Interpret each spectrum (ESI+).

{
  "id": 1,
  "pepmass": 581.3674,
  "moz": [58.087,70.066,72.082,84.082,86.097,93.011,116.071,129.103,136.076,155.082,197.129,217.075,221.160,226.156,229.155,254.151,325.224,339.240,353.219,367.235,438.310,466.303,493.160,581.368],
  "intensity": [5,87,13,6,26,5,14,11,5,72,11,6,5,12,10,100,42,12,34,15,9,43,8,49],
  "ion": ["","C4H8N+","C4H10N+","C5H10N+","C5H12N+","","C5H10NO2+","C6H13N2O+","C8H10NO+","C7H11N2O2+","C10H17N2O2+","","","C11H20N3O2+","C11H21N2O3+","C12H20N3O3+","","","C17H29N4O4+","C18H31N4O4+","C22H40N5O4+","C23H40N5O5+","","C28H49N6O7+ (precursor)"]
}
Tentative composition C28H49N6O7+. It comes off at 8.3 min.
Chance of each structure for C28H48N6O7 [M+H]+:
  CCC(C)C1NC(=O)C(C(C)C)NC(=O)CNC(=O)C2CCCN2C(=O)C(C(C)CC)NC(=O)C(C(C)O)NC1=O (in silico): 13%
  CC(C)CC(NC(=O)C(C)NC(=O)C1CCCN1C(=O)C(CC(C)C)NC(=O)C(C)N)C(=O)N1CCCC1C(=O)O: 7%
  CC(C)CC(NC(=O)C(NC(=O)C1CCCN1)C(C)C)C(=O)NCC(=O)N1CCCC1C(=O)NC(C(=O)O)C(C)C: 6%
  something else: 74%

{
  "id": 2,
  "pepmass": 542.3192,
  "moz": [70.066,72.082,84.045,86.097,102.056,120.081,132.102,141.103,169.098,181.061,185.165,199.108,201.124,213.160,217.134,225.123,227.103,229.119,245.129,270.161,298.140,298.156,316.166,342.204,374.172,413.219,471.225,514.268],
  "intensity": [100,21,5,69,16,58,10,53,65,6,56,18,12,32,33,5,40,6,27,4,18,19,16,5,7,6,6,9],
  "ion": ["C4H8N+","C4H10N+","C4H6NO+","C5H12N+","C4H8NO2+","C8H10N+","C6H14NO2+","C7H13N2O+","C8H13N2O2+","C8H9N2O3+","C10H21N2O+","C9H15N2O3+","C9H17N2O3+","C11H21N2O2+","C13H17N2O+","C11H17N2O3+","C10H15N2O4+","C10H17N2O4+","C14H17N2O2+","C16H20N3O+","C13H20N3O5+","C17H20N3O2+","","C16H28N3O5+","","","",""]
}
C25H44N5O8+; most likely C25H43N5O8 as [M+H]+. No structure assigned. It comes off at 8.9 min.

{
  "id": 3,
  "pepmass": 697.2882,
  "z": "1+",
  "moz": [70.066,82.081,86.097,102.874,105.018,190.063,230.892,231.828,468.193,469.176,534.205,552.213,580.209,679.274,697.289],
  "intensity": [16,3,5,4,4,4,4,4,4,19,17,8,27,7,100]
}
Low-mass fragments fit 86.097 C5H12N+. Tentative formulas, best first: C38H41N4O9+ 0.26. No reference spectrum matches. It comes off at 8.9 min.

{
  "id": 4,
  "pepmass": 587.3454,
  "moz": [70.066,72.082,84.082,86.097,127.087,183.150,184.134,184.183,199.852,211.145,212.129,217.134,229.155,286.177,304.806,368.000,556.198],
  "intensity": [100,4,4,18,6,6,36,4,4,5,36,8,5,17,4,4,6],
  "ion": ["C4H8N+","C4H10N+","C5H10N+","C5H12N+","C6H11N2O+","C10H19N2O+","C10H18NO2+","","","C11H19N2O2+","C11H18NO3+","C13H17N2O+","C11H21N2O3+","C13H24N3O4+","","",""]
}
C31H47N4O7+; most likely C31H46N4O7 as [M+H]+. No structure assigned. This scan alone may not settle the call. It comes off at 9.0 min.

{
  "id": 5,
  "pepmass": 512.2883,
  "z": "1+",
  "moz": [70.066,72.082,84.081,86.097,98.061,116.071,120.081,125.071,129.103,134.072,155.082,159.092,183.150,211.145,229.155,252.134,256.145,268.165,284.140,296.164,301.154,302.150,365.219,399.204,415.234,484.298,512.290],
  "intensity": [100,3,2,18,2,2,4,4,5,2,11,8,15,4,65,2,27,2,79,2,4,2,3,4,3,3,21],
  "ion": ["C4H8N+","","","C5H12N+","","","","","C6H13N2O+","","C7H11N2O2+","C10H11N2+","C10H19N2O+","","C11H21N2O3+","","C15H18N3O+","","C16H18N3O2+","","","","","","","","C27H38N5O5+ (precursor)"]
}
C27H38N5O5+; most likely C27H37N5O5 as [M+H]+. No structure assigned. It comes off at 9.0 min.

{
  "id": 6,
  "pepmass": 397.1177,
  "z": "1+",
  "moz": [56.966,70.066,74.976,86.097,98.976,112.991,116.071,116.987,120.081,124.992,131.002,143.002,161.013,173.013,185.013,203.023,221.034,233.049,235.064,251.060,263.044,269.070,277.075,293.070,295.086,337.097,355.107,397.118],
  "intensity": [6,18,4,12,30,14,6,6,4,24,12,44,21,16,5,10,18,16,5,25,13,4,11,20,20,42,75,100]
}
Reads as calcium adduct ion (CaC17H25O8+). It comes off at 9.0 min.

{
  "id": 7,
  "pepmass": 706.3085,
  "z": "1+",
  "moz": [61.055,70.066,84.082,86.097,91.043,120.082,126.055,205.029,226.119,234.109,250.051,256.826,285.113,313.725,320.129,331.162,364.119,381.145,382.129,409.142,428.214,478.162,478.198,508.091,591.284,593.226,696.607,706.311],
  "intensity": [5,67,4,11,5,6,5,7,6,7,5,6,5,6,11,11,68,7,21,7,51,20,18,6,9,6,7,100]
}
Low-mass fragments fit 126.055 C6H8NO2+, 120.082 C8H10N+, 84.082 C5H10N+. No confident formula. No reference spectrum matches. It comes off at 9.1 min.

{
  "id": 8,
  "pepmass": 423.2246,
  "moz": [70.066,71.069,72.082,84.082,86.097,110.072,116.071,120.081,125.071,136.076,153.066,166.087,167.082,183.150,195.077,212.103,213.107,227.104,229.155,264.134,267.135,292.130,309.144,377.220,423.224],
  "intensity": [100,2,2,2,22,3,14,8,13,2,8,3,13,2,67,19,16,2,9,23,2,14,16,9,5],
  "ion": ["C4H8N+","","","","C5H12N+","","C5H10NO2+","C8H10N+","C6H9N2O+","","C7H9N2O2+","","C8H11N2O2+","","C9H11N2O3+","C9H14N3O3+","","","C11H21N2O3+","C13H18N3O3+","","C14H18N3O4+","","C19H29N4O4+ (CH2O2 lost)","C20H31N4O6+ (precursor)"]
}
C20H31N4O6+; most likely C20H30N4O6 as [M+H]+. No structure assigned. It comes off at 9.1 min.

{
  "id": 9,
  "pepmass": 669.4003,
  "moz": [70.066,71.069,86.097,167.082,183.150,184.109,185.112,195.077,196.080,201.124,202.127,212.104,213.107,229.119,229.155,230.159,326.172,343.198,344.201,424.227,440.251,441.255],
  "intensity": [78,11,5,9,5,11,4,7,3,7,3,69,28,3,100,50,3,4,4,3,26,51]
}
Low-mass fragments fit 167.082 C8H11N2O2+, 86.097 C5H12N+. No confident formula. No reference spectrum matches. It comes off at 9.1 min.

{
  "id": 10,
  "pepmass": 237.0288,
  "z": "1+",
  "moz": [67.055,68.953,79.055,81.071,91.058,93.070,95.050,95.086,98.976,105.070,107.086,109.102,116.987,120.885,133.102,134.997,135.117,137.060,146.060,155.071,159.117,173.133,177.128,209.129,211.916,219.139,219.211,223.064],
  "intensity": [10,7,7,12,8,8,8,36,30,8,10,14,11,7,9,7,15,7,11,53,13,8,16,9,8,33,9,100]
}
No confident formula. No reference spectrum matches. It comes off at 9.2 min.

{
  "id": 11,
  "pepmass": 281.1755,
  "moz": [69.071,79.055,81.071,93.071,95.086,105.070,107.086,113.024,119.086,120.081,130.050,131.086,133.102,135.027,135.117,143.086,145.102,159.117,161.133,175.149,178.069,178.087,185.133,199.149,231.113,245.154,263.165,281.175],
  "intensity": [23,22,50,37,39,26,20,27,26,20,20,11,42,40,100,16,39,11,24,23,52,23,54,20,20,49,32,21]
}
Precursor loses H2O to 263.165, 2 H2O to 245.154, C6H10O4 to 135.117. Low-mass fragments fit 161.133 C12H17+, 159.117 C12H15+, 145.102 C11H13+, 135.117 C10H15+, 133.102 C10H13+, 131.086 C10H11+, 120.081 C8H10N+, 119.086 C9H11+, 113.024 C5H5O3+, 107.086 C8H11+, 105.070 C8H9+, 95.086 C7H11+, 93.071 C7H9+, 81.071 C6H9+, 79.055 C6H7+. No confident formula. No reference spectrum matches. It comes off at 9.3 min.

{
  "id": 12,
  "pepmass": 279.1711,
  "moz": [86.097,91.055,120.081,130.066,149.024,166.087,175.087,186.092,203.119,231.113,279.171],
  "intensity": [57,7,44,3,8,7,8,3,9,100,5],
  "ion": ["C5H12N+","C7H7+","C8H10N+","","C8H5O3+","C9H12NO2+","C10H11N2O+","","C12H15N2O+ (C3H8O2 lost)","C13H15N2O2+ (C2H8O lost)","C15H23N2O3+ (precursor)"]
}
[M+H]+ of C15H22N2O3; a weak lead is H-Leu-Phe-OH, CC(C)CC(N)C(=O)NC(Cc1ccccc1)C(=O)O or something close to it. It comes off at 9.3 min.
Chance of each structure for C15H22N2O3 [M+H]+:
  H-Leu-Phe-OH, CC(C)CC(N)C(=O)NC(Cc1ccccc1)C(=O)O: 24%
  something else: 76%

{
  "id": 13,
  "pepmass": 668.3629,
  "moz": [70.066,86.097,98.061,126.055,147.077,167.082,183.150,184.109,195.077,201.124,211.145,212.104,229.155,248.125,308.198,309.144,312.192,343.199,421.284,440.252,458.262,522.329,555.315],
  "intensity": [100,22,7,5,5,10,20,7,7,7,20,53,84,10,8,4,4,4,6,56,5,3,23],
  "ion": ["C4H8N+","C5H12N+","C5H8NO+","C6H8NO2+","C5H11N2O3+","C8H11N2O2+","C10H19N2O+","C8H14N3O2+","C9H11N2O3+","C9H17N2O3+","C11H19N2O2+","C9H14N3O3+","C11H21N2O3+","C9H18N3O5+","C16H26N3O3+","","","","C22H37N4O4+","","C20H36N5O7+","","C25H43N6O8+"]
}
C30H50N7O10+; most likely C30H49N7O10 as [M+H]+. No structure assigned. It comes off at 9.4 min.

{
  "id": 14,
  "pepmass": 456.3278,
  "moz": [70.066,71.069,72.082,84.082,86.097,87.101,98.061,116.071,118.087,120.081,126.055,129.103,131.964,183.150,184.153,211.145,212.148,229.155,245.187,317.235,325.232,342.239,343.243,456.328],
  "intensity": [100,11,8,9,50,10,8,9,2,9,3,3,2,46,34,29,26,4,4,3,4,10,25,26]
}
Low-mass fragments fit 120.081 C8H10N+, 116.071 C5H10NO2+, 98.061 C5H8NO+, 86.097 C5H12N+, 84.082 C5H10N+. No confident formula. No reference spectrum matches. It comes off at 9.4 min.

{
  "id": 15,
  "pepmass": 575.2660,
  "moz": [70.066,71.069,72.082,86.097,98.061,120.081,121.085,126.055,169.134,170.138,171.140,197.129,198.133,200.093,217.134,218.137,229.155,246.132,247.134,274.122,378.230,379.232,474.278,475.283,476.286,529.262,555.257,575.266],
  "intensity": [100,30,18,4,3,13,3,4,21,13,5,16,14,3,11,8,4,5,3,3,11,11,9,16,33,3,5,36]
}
Low-mass fragments fit 169.134 C9H17N2O+, 120.081 C8H10N+. No confident formula. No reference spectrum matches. It comes off at 9.4 min.

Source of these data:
Organism: Bacillus amyloliquefaciens
Acquired on: Q Exactive
Preparation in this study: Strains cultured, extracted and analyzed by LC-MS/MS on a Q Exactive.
Strain: GZYCT-4
Study: Tiny Earth JGI strains Batch 1
